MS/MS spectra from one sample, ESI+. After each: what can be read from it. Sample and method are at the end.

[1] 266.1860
193.0970	100	C10H13N2O2+ (loss of C4H11N)
167.0813	73	C8H11N2O2+ (loss of C6H13N)
266.1858	35	precursor
149.0709	23	C8H9N2O+ (loss of C6H15NO)
83.0860	22	C6H11+ (loss of C8H13N3O2)
175.0864	15
229.0381	11
75.1003	9
203.0223	8
121.0761	6	C7H9N2+ (loss of C7H15NO2)
245.0468	5
187.0275	5
194.1005	5
100.0760	5	C5H10NO+ (loss of C9H14N2O)
185.0121	5
233.0804	5
211.0274	5
247.0488	4
168.0853	4
Call: Tentative composition C14H24N3O2+. Another ion of the same compound would help confirm this. Confidence 0.71. tR 2.4 min.

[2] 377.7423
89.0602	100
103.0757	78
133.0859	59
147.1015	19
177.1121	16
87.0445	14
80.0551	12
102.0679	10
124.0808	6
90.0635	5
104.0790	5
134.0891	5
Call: Low-mass fragments fit 89.0602 C4H9O2+, 87.0445 C4H7O2+. Possible markers: 89.0602 (polyethylene glycol unit). tR 4.1 min.

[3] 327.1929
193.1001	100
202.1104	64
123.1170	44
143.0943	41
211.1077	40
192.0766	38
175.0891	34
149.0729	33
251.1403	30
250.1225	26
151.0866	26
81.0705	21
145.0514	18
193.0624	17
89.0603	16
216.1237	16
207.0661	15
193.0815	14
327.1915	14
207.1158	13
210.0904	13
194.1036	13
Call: Low-mass fragments fit 89.0603 C4H9O2+, 81.0705 C6H9+. Possible markers: 89.0603 (polyethylene glycol unit). tR 2.7 min.

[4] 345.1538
345.1521	100	precursor
89.0611	38	C4H9O2+
133.0860	30
155.0721	22
173.0833	17
327.2080	17
151.0884	12
177.1140	7	C8H17O4+ (loss of C8H8O4)
110.0730	5
127.0877	5
90.0642	4
84.0460	4
113.9385	3
76.9839	3
130.0039	3
150.1701	3
Call: Tentative composition C16H25O8+. This scan alone may not settle the call. Confidence 0.85. tR 1.7 min.

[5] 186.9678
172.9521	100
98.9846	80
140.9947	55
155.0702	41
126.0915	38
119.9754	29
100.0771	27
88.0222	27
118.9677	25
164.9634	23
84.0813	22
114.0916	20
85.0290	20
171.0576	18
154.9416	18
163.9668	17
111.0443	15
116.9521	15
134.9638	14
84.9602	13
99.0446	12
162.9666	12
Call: Reads as metal adduct ion. Confidence 0.58. tR 0.4 min.

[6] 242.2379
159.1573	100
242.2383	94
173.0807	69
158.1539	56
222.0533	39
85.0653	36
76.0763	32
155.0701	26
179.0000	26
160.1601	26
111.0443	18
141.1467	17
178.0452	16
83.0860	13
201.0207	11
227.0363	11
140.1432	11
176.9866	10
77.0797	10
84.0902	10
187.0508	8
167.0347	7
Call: Not annotated. tR 2.4 min.

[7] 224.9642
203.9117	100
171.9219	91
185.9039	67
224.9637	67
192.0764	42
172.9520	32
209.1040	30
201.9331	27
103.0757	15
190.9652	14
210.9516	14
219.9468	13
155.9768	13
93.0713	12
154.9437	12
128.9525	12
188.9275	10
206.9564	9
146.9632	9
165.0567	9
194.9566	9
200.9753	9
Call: Reads as inorganic or metal-containing ion. Confidence 0.80. tR 0.4 min.

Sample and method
Source: Homo sapiens
Mass spectrometer: Q Exactive
Preparation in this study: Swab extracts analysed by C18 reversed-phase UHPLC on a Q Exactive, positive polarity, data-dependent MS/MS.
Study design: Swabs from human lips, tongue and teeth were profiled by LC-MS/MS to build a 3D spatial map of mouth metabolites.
Material: mouth swab
Method: C18 RP-UHPLC, Q Exactive, positive mode
Data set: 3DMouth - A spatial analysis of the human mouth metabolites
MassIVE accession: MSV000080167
